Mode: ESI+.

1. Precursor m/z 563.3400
mass 563.340 | ab 100 | ann precursor;
mass 419.226 | ab 1 | ann C18H36NaO9+;
mass 241.143 | ab 1 | ann C11H22NaO4+;
mass 239.128 | ab 1;
mass 197.117 | ab 2 | ann C11H17O3+;
mass 195.102 | ab 1 | ann C11H15O3+;
mass 179.106 | ab 1;
mass 177.091 | ab 1 | ann C11H13O2+;
mass 173.060 | ab 2 | ann C11H9O2+;
mass 167.070 | ab 1 | ann C9H11O3+;
mass 155.070 | ab 1 | ann C8H11O3+;
mass 151.112 | ab 1 | ann C10H15O+;
mass 133.086 | ab 2;
mass 114.064 | ab 1;
mass 113.060 | ab 12 | ann C6H9O2+;
mass 105.034 | ab 3 | ann C7H5O+;
mass 89.060 | ab 4 | ann C4H9O2+;
mass 87.045 | ab 1 | ann C4H7O2+
Interpretation: Ion C26H52NaO11+, likely [M+Na]+ of C26H52O11; structure open. Another ion of the same compound would help confirm this. RT = 13.4 min

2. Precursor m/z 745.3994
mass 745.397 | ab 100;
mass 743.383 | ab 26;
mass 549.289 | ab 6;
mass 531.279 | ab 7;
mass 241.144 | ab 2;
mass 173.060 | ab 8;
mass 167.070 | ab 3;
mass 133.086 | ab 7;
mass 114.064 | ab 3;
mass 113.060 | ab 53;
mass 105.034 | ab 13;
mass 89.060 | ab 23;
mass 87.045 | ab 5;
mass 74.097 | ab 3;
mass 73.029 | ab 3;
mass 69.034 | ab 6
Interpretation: Fragments with one fitting formula: 89.060 C4H9O2+, 87.045 C4H7O2+, 73.029 C3H5O2+, 69.034 C4H5O+. No confident formula. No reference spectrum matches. RT = 13.5 min

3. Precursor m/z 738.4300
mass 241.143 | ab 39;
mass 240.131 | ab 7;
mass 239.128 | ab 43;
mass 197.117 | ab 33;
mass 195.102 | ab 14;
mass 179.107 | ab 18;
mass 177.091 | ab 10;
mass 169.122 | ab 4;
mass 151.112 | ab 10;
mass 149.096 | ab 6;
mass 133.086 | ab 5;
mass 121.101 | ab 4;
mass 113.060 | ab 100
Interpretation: Formula candidates: C35H64NO15+ 0.19. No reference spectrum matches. RT = 13.4 min

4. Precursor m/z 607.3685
mass 607.367 | ab 100 | ann precursor;
mass 241.144 | ab 21 | ann C13H21O4+;
mass 240.131 | ab 4;
mass 239.128 | ab 25 | ann C13H19O4+;
mass 197.117 | ab 28 | ann C11H17O3+;
mass 195.102 | ab 10 | ann C11H15O3+;
mass 179.107 | ab 17 | ann C11H15O2+;
mass 177.091 | ab 8 | ann C11H13O2+;
mass 173.060 | ab 4 | ann C11H9O2+;
mass 169.122 | ab 4 | ann C10H17O2+;
mass 151.112 | ab 12 | ann C10H15O+;
mass 149.096 | ab 6 | ann C10H13O+;
mass 133.086 | ab 5;
mass 123.117 | ab 4 | ann C9H15+;
mass 114.063 | ab 6;
mass 113.060 | ab 96 | ann C6H9O2+;
mass 105.034 | ab 10 | ann C7H5O+;
mass 89.060 | ab 13 | ann C4H9O2+;
mass 69.034 | ab 6 | ann C4H5O+
Interpretation: Tentative composition C28H56NaO12+. Another ion of the same compound would help confirm this. RT = 13.5 min

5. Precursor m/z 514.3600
mass 172.141 | ab 12;
mass 171.138 | ab 100 | ann C10H19O2+;
mass 133.086 | ab 5;
mass 89.060 | ab 13 | ann C4H9O2+
Interpretation: [M+NH4]+ of C24H48O10; best candidate, uncertain: CCCCCCCC(=O)OCCOCCOCCOCCOCCOCCOCCOCCO. RT = 13.4 min.
Chance of each structure for C24H48O10 [M+NH4]+: CCCCCCCC(=O)OCCOCCOCCOCCOCCOCCOCCOCCO (0.69); not listed (0.31)

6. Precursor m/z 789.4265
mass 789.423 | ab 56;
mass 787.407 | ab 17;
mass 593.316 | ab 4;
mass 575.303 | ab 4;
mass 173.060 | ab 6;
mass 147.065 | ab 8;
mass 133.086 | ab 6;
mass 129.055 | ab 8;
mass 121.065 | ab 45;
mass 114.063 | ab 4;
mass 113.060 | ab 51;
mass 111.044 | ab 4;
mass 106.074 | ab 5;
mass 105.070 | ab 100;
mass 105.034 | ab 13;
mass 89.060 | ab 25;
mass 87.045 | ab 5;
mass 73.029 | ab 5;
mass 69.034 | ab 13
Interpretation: Fragments with one fitting formula: 105.070 C8H9+, 89.060 C4H9O2+, 87.045 C4H7O2+, 73.029 C3H5O2+, 69.034 C4H5O+. No confident formula. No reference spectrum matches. RT = 13.4 min

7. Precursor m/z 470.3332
mass 184.073 | ab 13 | ann C9H12O4+•;
mass 172.141 | ab 12;
mass 171.138 | ab 100 | ann C10H19O2+;
mass 89.060 | ab 9 | ann C4H9O2+
Interpretation: [M+NH4]+ of C22H44O9, probably CCCCCCCC(=O)OCCOCCOCCOCCOCCOCCOCCO. RT = 13.5 min.
Chance of each structure for C22H44O9 [M+NH4]+: CCCCCCCC(=O)OCCOCCOCCOCCOCCOCCOCCO (0.72); not listed (0.28)

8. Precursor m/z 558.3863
mass 172.141 | ab 12;
mass 171.138 | ab 100 | ann C10H19O2+;
mass 133.086 | ab 6;
mass 113.060 | ab 6 | ann C6H9O2+;
mass 89.060 | ab 16 | ann C4H9O2+
Interpretation: [M+NH4]+ of C26H52O11, probably CCCCCCCC(=O)OCCOCCOCCOCCOCCOCCOCCOCCOCCO. RT = 13.5 min.
Chance of each structure for C26H52O11 [M+NH4]+: CCCCCCCC(=O)OCCOCCOCCOCCOCCOCCOCCOCCOCCO (0.73); CCCCC(CC)C(=O)OCCOCCOCCOCCOCCOCCOCCOCCOCCO (0.05); not listed (0.22)

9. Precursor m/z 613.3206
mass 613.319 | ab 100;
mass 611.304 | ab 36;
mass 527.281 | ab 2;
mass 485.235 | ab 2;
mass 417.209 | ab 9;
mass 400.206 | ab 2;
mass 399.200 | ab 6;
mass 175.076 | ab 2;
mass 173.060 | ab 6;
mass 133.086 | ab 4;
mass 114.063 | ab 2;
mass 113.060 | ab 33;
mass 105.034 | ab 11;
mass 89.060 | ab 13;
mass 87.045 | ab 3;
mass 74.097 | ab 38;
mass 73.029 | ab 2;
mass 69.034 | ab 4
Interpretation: Fragments with one fitting formula: 89.060 C4H9O2+, 87.045 C4H7O2+, 74.097 C4H12N+, 73.029 C3H5O2+, 69.034 C4H5O+. No confident formula. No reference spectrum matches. RT = 13.6 min

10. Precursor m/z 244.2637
mass 244.264 | ab 100 | ann precursor;
mass 226.253 | ab 9 | ann C15H32N+;
mass 85.102 | ab 4 | ann C6H13+;
mass 71.086 | ab 6 | ann C5H11+;
mass 62.061 | ab 17 | ann C2H8NO+;
mass 58.066 | ab 74 | ann C3H8N+;
mass 57.071 | ab 6 | ann C4H9+
Interpretation: Ion C15H34NO+, likely [M+H]+ of C15H33NO; structure open. RT = 13.5 min

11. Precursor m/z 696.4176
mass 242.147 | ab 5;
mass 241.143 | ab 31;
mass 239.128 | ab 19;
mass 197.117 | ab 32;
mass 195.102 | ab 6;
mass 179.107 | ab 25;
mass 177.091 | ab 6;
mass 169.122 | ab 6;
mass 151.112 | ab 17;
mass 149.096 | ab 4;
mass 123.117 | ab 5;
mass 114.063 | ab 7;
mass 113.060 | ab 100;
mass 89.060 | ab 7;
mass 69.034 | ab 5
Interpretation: Fragments with one fitting formula: 123.117 C9H15+, 89.060 C4H9O2+. No confident formula. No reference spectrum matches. RT = 13.5 min

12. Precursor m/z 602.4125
mass 172.141 | ab 12;
mass 171.138 | ab 100 | ann C10H19O2+;
mass 133.086 | ab 8;
mass 113.060 | ab 13 | ann C6H9O2+;
mass 105.034 | ab 6 | ann C7H5O+;
mass 89.060 | ab 23 | ann C4H9O2+
Interpretation: Ion C28H60NO12+, likely [M+NH4]+ of C28H56O12; structure open. This scan alone may not settle the call. RT = 13.5 min.
Chance of each structure for C28H56O12 [M+NH4]+: CCCCCCCC(=O)OCCOCCOCCOCCOCCOCCOCCOCCOCCOCCO (0.33); CCCCC(CC)C(=O)OCCOCCOCCOCCOCCOCCOCCOCCOCCOCCO (0.16); not listed (0.51)

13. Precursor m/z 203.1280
mass 175.097 | ab 7 | ann C8H15O4+;
mass 157.086 | ab 34 | ann C8H13O3+;
mass 137.060 | ab 7 | ann C8H9O2+;
mass 130.094 | ab 6;
mass 130.058 | ab 5;
mass 129.091 | ab 69 | ann C7H13O2+;
mass 129.055 | ab 67 | ann C6H9O3+;
mass 112.048 | ab 7;
mass 111.080 | ab 10 | ann C7H11O+;
mass 111.044 | ab 100 | ann C6H7O2+;
mass 101.060 | ab 49 | ann C5H9O2+;
mass 83.050 | ab 15 | ann C5H7O+;
mass 69.071 | ab 14 | ann C5H9+
Interpretation: [M+H]+ of C10H18O4; best candidate, uncertain: Diethyl adipate, CCOC(=O)CCCCC(=O)OCC. Class: Fatty Acyls. RT = 13.6 min.
Chance of each structure for C10H18O4 [M+H]+: Diethyl adipate, CCOC(=O)CCCCC(=O)OCC (0.58); not listed (0.42)

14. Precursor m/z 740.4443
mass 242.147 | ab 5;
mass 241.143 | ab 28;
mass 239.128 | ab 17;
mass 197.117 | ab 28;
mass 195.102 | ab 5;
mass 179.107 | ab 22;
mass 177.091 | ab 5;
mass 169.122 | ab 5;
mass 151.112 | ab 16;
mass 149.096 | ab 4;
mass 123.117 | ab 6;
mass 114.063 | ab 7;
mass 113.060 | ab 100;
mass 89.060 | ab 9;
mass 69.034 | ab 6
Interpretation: Fragments with one fitting formula: 123.117 C9H15+, 89.060 C4H9O2+, 69.034 C4H5O+. No confident formula. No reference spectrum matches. RT = 13.5 min

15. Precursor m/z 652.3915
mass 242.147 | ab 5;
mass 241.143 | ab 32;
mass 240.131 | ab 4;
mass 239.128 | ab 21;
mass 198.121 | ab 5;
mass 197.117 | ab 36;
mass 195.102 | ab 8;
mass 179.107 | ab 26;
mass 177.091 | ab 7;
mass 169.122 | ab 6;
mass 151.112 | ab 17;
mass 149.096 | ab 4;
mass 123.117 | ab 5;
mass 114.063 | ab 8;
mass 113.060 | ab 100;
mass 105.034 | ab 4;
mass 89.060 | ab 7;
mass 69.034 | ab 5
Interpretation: Fragments with one fitting formula: 123.117 C9H15+, 89.060 C4H9O2+, 69.034 C4H5O+. No confident formula. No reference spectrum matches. RT = 13.5 min

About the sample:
Source: Theonella swinhoei
MS platform: Q Exactive
Sample: strain: yellow chemotype
Title: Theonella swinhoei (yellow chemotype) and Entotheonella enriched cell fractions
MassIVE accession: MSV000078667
